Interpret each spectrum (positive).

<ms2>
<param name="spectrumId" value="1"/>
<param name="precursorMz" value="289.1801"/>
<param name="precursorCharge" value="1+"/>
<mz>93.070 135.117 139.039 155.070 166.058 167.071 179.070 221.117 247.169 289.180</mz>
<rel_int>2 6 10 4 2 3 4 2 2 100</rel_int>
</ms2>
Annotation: [M+H]+ of C18H24O3; a weak lead is prosolanapyrone I, CC=CC=CCCCCC=Cc1cc(OC)c(C)c(=O)o1 or something close to it. Retention time: 6.5 min.
Assigned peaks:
93.070 C7H9+
135.117 C10H15+
139.039 C7H7O3+
155.070 C8H11O3+
167.071 C9H11O3+
179.070 C10H11O3+
221.117 C13H17O3+
247.169 C16H23O2+
289.180 precursor
Possible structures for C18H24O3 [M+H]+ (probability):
prosolanapyrone I, CC=CC=CCCCCC=Cc1cc(OC)c(C)c(=O)o1: 0.37
none of these: 0.63

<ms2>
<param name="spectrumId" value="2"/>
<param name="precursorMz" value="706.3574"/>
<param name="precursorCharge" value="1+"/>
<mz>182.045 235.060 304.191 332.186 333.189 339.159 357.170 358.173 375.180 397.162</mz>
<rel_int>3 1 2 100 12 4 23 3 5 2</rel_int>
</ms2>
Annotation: No confident formula. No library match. Retention time: 5.5 min.

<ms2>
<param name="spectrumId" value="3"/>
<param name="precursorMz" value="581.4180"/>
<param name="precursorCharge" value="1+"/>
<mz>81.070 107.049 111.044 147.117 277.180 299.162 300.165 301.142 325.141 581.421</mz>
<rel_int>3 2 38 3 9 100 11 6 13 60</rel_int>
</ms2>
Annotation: Best ion formula, uncertain: C35H58NaO5+. This ion alone may not settle the call. Retention time: 9.6 min.
Assigned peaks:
111.044 C6H7O2+
277.180 C17H25O3+
299.162 C17H24NaO3+
301.142 C16H22NaO4+
325.141 C18H22NaO4+
581.421 precursor

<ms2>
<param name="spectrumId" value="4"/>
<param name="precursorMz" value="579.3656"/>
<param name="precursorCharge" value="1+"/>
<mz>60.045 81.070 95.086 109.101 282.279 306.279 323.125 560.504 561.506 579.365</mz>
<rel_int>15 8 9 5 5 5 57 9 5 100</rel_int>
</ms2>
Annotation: Best ion formula, uncertain: C34H52NaO6+. Retention time: 9.7 min.
Assigned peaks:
81.070 C6H9+
95.086 C7H11+
109.101 C8H13+
323.125 C18H20NaO4+
579.365 precursor

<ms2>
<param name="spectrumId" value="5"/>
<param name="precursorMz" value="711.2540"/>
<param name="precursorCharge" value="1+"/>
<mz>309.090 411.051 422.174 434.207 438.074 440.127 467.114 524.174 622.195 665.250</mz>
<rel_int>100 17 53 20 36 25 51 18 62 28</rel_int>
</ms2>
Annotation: Mass differences fit CH2O2 to 665.250. No confident formula. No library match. Retention time: 4.6 min.

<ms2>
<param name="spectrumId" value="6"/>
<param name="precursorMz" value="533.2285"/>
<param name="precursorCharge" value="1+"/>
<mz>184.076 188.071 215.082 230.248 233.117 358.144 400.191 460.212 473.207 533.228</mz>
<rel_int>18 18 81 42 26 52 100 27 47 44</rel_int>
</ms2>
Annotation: Mass differences fit C2H4O2 to 473.207. Candidate ion formulas, none certain: C30H33N2O7+ (score 0.51, explains 96%). Top candidate: [M+H]+ of C30H32N2O7. Under C30H33N2O7+: fragment formulas: 473.207 C28H29N2O5+, 460.212 C28H30NO5+, 400.191 C26H26NO3+, 358.144 C23H20NO3+, 233.117 C14H17O3+, 215.082 C12H11N2O2+, 188.071 C11H10NO2+, 184.076 C12H10NO+. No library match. Retention time: 5.6 min.

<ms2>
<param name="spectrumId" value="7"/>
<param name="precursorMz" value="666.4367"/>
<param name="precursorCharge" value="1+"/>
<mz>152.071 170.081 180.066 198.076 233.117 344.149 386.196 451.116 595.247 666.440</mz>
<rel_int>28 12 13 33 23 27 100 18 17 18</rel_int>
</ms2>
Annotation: By mass alone: 170.081 C8H12NO3+, 152.071 C8H10NO2+. Candidate ion formulas, none certain: C40H60NO7+ (score 0.49, explains 84%). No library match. Retention time: 9.1 min.

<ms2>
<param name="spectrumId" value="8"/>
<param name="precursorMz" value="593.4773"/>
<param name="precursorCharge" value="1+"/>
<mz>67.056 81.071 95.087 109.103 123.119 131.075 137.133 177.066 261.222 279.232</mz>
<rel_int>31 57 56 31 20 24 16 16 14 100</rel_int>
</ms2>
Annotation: Best ion formula, uncertain: C36H65O6+. This ion alone may not settle the call. Some main peaks are unassigned, so the spectrum may be mixed. Retention time: 7.0 min.

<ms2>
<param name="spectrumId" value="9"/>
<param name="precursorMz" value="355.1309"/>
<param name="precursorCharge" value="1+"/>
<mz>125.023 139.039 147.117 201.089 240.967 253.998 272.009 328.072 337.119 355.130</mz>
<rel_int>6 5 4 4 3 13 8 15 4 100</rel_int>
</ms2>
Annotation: By mass alone: 147.117 C11H15+, 139.039 C7H7O3+, 125.023 C6H5O3+. No confident formula. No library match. Retention time: 4.8 min.

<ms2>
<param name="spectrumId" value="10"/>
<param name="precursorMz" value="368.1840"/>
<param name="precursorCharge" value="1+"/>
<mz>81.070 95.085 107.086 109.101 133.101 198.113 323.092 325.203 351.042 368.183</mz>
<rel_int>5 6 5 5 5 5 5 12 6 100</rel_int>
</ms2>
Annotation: Best ion formula, uncertain: C20H27NNaO4+. This scan alone may not settle the call. Retention time: 4.8 min.
Assigned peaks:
81.070 C6H9+
95.085 C7H11+
107.086 C8H11+
109.101 C8H13+
133.101 C10H13+
198.113 C10H16NO3+
368.183 precursor

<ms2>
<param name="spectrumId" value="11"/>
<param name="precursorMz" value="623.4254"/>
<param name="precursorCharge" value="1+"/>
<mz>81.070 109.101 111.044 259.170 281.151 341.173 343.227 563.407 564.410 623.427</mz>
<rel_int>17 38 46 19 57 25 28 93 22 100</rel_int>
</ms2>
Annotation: By mass alone: 111.044 C6H7O2+, 109.101 C8H13+, 81.070 C6H9+. No confident formula. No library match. Retention time: 10.3 min.

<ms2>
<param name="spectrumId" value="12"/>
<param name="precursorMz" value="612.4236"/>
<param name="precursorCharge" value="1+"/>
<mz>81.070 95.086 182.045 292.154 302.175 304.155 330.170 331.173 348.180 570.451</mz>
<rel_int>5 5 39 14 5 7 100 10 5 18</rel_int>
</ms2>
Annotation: By mass alone: 95.086 C7H11+, 81.070 C6H9+. No confident formula. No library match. Retention time: 9.6 min.

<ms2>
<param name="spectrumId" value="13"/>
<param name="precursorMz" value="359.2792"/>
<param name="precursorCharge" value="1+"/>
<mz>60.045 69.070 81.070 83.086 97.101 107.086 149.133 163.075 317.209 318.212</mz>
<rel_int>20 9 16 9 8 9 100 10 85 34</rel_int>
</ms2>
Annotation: Best ion formula, uncertain: C20H39O5+. Some main peaks are unassigned, so the spectrum may be mixed. Retention time: 6.8 min.

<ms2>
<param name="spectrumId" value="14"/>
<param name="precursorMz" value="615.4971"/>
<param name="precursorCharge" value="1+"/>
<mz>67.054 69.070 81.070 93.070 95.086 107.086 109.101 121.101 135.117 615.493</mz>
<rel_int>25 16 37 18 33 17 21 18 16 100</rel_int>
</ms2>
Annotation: By mass alone: 135.117 C10H15+, 109.101 C8H13+, 107.086 C8H11+, 95.086 C7H11+, 93.070 C7H9+, 81.070 C6H9+, 69.070 C5H9+, 67.054 C5H7+. No confident formula. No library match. Retention time: 12.0 min.

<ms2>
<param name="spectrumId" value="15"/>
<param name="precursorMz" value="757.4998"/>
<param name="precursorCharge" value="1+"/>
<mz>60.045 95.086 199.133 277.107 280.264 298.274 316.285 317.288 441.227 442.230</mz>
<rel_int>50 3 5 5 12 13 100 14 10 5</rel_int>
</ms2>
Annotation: By mass alone: 60.045 C2H6NO+. Candidate ion formulas, none certain: C43H69N2O9+ (score 0.18, explains 88%). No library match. Retention time: 5.7 min.

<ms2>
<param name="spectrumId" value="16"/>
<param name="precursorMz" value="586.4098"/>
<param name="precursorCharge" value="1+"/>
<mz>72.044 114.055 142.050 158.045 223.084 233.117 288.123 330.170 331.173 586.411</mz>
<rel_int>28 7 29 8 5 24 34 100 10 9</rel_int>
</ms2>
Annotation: Likely formula C35H55NO6 ([M+H]+, ion C35H56NO6+). Retention time: 9.4 min.
Assigned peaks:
72.044 C3H6NO+
114.055 C5H8NO2+
142.050 C6H8NO3+
158.045 C6H8NO4+
233.117 C14H17O3+
288.123 C16H18NO4+
330.170 C19H24NO4+
586.411 precursor

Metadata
Organism or sample type: Alternaria
Acquired on: Q Exactive
Sample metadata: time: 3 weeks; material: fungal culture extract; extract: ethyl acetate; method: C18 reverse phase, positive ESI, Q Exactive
Dataset: Chemical and Genetic Fungal Diversity
